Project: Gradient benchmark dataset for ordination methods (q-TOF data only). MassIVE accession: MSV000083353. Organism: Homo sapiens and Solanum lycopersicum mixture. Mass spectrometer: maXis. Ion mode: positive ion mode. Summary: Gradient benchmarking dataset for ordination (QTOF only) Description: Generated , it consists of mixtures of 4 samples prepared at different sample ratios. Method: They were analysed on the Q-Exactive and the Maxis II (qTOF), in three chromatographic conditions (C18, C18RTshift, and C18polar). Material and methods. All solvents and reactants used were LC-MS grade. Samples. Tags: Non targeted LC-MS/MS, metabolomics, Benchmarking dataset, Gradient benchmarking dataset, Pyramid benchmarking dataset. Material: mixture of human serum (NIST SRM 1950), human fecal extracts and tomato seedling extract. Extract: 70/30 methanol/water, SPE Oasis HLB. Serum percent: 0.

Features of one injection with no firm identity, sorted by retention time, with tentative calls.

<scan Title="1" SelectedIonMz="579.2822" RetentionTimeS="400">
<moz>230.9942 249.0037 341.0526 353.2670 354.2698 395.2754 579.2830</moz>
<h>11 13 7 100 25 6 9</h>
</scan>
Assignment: A weak lead: SQMG 16:0, C25H48O11S, [M+Na]+. Confidence 0.60.
Peak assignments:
- m/z 230.9942 C6H8NaO6S+
- m/z 353.2670 C19H38NaO4+
- m/z 395.2754 C21H40NaO5+
- m/z 579.2830 C25H48NaO11S+ (precursor)

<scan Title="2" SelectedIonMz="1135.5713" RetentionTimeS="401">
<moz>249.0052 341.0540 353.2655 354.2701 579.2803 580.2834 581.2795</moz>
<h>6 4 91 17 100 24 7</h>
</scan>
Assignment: Ion formula probably C50H96NaO22S2+. Some main peaks are unassigned, so the spectrum may be mixed.

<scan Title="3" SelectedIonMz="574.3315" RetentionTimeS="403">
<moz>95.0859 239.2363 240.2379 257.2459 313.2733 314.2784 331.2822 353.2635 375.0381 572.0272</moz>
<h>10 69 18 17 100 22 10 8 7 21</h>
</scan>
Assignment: Fragments with one fitting formula: 95.0859 C7H11+.

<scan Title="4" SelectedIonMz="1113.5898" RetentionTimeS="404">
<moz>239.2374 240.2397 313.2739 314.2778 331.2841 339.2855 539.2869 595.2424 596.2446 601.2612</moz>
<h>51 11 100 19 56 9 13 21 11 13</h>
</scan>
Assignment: A weak lead: SQMG 16:0, C25H48O11S, [2M+H]+. This ion alone may not settle the call. Confidence 0.54.
Peak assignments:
- m/z 239.2374 C16H31O+
- m/z 313.2739 C19H37O3+
- m/z 331.2841 C19H39O4+

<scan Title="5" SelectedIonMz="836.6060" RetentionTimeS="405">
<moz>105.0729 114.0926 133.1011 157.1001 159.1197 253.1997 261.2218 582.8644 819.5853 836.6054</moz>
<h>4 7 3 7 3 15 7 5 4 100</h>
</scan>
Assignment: Fragments with one fitting formula: 133.1011 C10H13+.

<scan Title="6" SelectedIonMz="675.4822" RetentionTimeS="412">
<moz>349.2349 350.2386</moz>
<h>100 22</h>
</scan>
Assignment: Ion formula probably C38H68NaO8+. Confidence 0.64.
Peak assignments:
- m/z 349.2349 C19H34NaO4+

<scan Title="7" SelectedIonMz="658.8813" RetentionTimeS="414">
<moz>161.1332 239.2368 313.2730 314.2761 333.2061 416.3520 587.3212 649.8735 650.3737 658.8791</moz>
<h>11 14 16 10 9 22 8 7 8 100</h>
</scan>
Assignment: Fragments with one fitting formula: 161.1332 C12H17+.

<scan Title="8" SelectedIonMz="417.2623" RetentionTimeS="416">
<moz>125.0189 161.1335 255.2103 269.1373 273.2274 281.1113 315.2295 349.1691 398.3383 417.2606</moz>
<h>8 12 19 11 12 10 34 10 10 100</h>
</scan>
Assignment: Ion formula probably C23H38NaO5+.

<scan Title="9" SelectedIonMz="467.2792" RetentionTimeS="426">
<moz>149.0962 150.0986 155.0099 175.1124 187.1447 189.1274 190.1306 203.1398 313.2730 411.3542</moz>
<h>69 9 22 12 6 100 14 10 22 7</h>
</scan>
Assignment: A weak lead: LPG 16:0, C22H45O9P, [M+H-H2O]+. This ion alone may not settle the call. Confidence 0.56.
Peak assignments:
- m/z 149.0962 C10H13O+
- m/z 155.0099 C3H8O5P+
- m/z 175.1124 C12H15O+
- m/z 189.1274 C13H17O+
- m/z 313.2730 C19H37O3+

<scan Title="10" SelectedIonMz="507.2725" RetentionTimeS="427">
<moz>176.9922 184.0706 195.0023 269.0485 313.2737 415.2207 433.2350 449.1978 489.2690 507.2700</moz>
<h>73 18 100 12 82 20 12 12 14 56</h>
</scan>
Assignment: A weak lead: LPG 16:0, C22H45O9P, [M+Na]+. Confidence 0.58.
Peak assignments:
- m/z 176.9922 C3H7NaO5P+
- m/z 195.0023 C3H9NaO6P+
- m/z 313.2737 C19H37O3+
- m/z 415.2207 C19H37NaO6P+ (loss of C3H8O3)
- m/z 507.2700 C22H45NaO9P+ (precursor)

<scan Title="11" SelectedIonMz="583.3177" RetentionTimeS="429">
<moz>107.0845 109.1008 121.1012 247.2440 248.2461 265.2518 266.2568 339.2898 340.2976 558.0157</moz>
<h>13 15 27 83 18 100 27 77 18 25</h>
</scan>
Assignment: Likely formula C27H50O11S ([M+H]+, ion C27H51O11S+). Class: Glycerolipids. Confidence 0.87.
Peak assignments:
- m/z 109.1008 C8H13+
- m/z 121.1012 C9H13+
- m/z 265.2518 C18H33O+
- m/z 339.2898 C21H39O3+

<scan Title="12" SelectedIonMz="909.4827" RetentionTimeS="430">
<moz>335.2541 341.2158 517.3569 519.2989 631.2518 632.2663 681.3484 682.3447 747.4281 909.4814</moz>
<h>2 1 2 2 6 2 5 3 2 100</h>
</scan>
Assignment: Losses from the precursor: C6H10O5 to 747.4281.

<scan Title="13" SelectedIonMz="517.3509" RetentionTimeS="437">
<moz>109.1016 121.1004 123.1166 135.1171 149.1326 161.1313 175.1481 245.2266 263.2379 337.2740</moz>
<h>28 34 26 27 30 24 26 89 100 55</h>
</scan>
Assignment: Fragments with one fitting formula: 149.1326 C11H17+, 135.1171 C10H15+, 123.1166 C9H15+, 109.1016 C8H13+. Candidate ion formulas, none certain: C26H49N2O8+ (77% of fragment height). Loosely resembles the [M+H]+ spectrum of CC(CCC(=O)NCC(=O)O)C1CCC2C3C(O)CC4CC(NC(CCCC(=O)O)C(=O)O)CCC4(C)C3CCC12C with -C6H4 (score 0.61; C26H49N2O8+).

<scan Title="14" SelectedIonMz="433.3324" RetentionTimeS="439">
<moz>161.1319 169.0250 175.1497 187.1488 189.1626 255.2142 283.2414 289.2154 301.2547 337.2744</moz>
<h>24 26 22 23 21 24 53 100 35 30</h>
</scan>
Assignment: The ion is C27H45O4+. A better scan would help confirm this.

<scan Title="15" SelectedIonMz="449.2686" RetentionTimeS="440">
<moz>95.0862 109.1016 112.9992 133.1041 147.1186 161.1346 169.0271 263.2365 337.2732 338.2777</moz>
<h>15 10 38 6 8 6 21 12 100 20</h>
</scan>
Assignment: Tentatively CCCCCC=CCC=CCCCCCCCC(=O)OCC(O)COP(=O)(O)OC or a related isomer (C22H41O7P, [M+H]+). Class: Glycerophospholipids. Confidence 0.52.
Peak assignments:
- m/z 95.0862 C7H11+
- m/z 109.1016 C8H13+
- m/z 112.9992 CH6O4P+
- m/z 169.0271 C4H10O5P+
- m/z 263.2365 C18H31O+
- m/z 337.2732 C21H37O3+
Chance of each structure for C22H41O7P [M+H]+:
- CCCCCC=CCC=CCCCCCCCC(=O)OCC(O)COP(=O)(O)OC (26%)
- CCCCCC=CCC=CCCCCCCCC(=O)OC(CO)COP(=O)(O)OC (in silico) (5%)
- something else (69%)

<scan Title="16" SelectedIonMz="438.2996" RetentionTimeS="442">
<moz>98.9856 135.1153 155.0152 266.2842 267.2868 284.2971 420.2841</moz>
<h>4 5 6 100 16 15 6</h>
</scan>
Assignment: A weak lead: LPE O-16:1, C21H44NO6P, [M+H]+. A better scan would help confirm this. Confidence 0.54.
Peak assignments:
- m/z 266.2842 C18H36N+

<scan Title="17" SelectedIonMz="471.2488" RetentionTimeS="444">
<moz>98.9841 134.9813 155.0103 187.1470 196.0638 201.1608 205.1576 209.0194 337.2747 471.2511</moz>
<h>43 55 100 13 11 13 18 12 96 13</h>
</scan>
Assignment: Likely formula C22H41O7P ([M+Na]+, ion C22H41NaO7P+). A better scan would help confirm this. Confidence 0.78.
Peak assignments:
- m/z 134.9813 CH5NaO4P+
- m/z 209.0194 C4H11NaO6P+
- m/z 337.2747 C21H37O3+
- m/z 471.2511 C22H41NaO7P+ (precursor)
Chance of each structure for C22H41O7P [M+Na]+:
- CCCCCC=CCC=CCCCCCCCC(=O)OCC(O)COP(=O)(O)OC (40%)
- CCCCCC=CCC=CCCCCCCCC(=O)OC(CO)COP(=O)(O)OC (in silico) (4%)
- something else (56%)

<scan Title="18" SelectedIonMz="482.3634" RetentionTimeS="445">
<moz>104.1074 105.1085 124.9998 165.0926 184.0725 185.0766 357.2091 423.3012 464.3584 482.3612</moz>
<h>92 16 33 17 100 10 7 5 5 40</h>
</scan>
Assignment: The ion is C24H53NO6P+. A better scan would help confirm this.

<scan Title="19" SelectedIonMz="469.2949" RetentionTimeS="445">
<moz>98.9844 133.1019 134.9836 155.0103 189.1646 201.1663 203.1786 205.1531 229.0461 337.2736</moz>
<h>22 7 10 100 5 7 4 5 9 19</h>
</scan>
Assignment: A weak lead: LPG O-16:1, C22H45O8P, [M+H]+. Confidence 0.56.
Peak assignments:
- m/z 98.9844 H4O4P+
- m/z 133.1019 C10H13+
- m/z 134.9836 C3H4O4P+
- m/z 155.0103 C3H8O5P+
- m/z 189.1646 C14H21+
- m/z 337.2736 C21H37O3+

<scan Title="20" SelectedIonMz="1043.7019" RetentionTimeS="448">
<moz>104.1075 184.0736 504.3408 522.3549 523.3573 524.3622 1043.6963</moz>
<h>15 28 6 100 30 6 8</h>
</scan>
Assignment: The ion is C52H105N2O14P2+. Some main peaks are unassigned, so the spectrum may be mixed.

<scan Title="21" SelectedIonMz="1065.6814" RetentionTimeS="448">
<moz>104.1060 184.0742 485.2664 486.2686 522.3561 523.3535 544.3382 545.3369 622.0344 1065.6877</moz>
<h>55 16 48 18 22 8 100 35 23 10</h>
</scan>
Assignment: The ion is C52H104N2NaO14P2+. Some main peaks are unassigned, so the spectrum may be mixed.

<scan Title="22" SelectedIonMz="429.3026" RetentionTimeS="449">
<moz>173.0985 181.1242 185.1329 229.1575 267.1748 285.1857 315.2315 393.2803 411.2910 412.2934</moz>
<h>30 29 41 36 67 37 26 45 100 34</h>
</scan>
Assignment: Likely formula C27H40O4 ([M+H]+, ion C27H41O4+). Confidence 0.89.
Peak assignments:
- m/z 185.1329 C14H17+
- m/z 267.1748 C19H23O+
- m/z 285.1857 C19H25O2+
- m/z 315.2315 C21H31O2+
- m/z 393.2803 C27H37O2+ (loss of 2 H2O)
- m/z 411.2910 C27H39O3+ (loss of H2O)

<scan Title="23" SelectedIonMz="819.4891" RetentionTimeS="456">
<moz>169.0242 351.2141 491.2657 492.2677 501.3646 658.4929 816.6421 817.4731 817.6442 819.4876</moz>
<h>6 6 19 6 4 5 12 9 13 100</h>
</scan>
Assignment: Fragments with one fitting formula: 169.0242 C6H5N2O4+.

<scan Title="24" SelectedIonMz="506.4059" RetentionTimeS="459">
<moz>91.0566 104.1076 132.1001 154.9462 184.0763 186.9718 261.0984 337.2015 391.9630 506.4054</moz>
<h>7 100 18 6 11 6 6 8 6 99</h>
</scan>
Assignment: Fragments with one fitting formula: 104.1076 C5H14NO+. Candidate ion formulas, none certain: C27H56NO7+ (32% of fragment height).

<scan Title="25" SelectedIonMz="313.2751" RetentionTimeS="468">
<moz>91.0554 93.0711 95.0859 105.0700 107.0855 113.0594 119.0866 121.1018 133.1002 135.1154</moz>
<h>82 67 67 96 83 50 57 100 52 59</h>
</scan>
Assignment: Likely formula C19H36O3 ([M+H]+, ion C19H37O3+). A better scan would help confirm this. Confidence 0.72.
Peak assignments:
- m/z 95.0859 C7H11+
- m/z 105.0700 C8H9+
- m/z 107.0855 C8H11+
- m/z 113.0594 C6H9O2+
- m/z 121.1018 C9H13+

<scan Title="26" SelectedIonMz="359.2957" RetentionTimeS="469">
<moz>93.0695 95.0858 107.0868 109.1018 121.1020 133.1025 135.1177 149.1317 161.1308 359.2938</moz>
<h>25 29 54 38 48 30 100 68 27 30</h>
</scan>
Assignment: Tentatively Lithocholic acid, CC(CCC(=O)O)C1CCC2C3CCC4CC(O)CCC4(C)C3CCC12C or a related isomer (C24H40O3, [M+H-H2O]+). Class: Steroids and steroid derivatives. A better scan would help confirm this. Confidence 0.51.
Peak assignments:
- m/z 93.0695 C7H9+
- m/z 95.0858 C7H11+
- m/z 109.1018 C8H13+
- m/z 121.1020 C9H13+
- m/z 135.1177 C10H15+
- m/z 149.1317 C11H17+
- m/z 359.2938 C24H39O2+ (precursor)
Chance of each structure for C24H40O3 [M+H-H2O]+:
- Lithocholic acid, CC(CCC(=O)O)C1CCC2C3CCC4CC(O)CCC4(C)C3CCC12C (43%)
- CC(CCC(=O)O)C1CCC2C3CCC4CCCC(O)C4(C)C3CCC12C (4%)
- CC(CCC1CCC2C3CCC4CC(O)CCC4(C)C3CCC12C)C(=O)O (3%)
- something else (50%)

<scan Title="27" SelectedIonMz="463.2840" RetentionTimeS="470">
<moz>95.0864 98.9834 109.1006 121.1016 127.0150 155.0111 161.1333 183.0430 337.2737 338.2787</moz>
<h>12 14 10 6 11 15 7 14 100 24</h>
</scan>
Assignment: Tentatively CCCCCC=CCC=CCCCCCCCC(=O)OCC(O)COP(=O)(O)OCC or a related isomer (C23H43O7P, [M+H]+). Class: Glycerophospholipids. Confidence 0.52.
Peak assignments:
- m/z 95.0864 C7H11+
- m/z 98.9834 H4O4P+
- m/z 109.1006 C8H13+
- m/z 121.1016 C9H13+
- m/z 127.0150 C2H8O4P+
- m/z 155.0111 C3H8O5P+
- m/z 161.1333 C12H17+
- m/z 337.2737 C21H37O3+
Chance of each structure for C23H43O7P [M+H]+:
- CCCCCC=CCC=CCCCCCCCC(=O)OCC(O)COP(=O)(O)OCC (24%)
- CCCCCC=CCC=CCCCCCCCC(=O)OC(CO)COP(=O)(O)OCC (in silico) (5%)
- something else (71%)

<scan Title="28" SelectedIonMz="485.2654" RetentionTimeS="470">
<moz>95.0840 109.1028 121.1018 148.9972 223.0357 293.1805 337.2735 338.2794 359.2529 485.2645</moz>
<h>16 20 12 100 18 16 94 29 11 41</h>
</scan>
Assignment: Tentatively CCCCCC=CCC=CCCCCCCCC(=O)OCC(O)COP(=O)(O)OCC or a related isomer (C23H43O7P, [M+Na]+). A better scan would help confirm this. Confidence 0.65.
Peak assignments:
- m/z 121.1018 C9H13+
- m/z 148.9972 C2H7NaO4P+
- m/z 337.2735 C21H37O3+
- m/z 485.2645 C23H43NaO7P+ (precursor)
Chance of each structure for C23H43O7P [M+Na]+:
- CCCCCC=CCC=CCCCCCCCC(=O)OCC(O)COP(=O)(O)OCC (65%)
- something else (35%)

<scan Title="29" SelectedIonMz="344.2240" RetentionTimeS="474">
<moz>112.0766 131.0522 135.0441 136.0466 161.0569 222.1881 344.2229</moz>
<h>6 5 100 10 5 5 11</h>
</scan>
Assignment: Candidate ion formulas, none certain: C21H30NO3+ (26% of fragment height).

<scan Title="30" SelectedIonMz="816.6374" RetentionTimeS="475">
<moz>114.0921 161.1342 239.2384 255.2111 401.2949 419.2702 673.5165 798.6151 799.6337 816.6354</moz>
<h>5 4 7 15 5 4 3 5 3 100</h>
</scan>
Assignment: Fragments with one fitting formula: 114.0921 C6H12NO+.
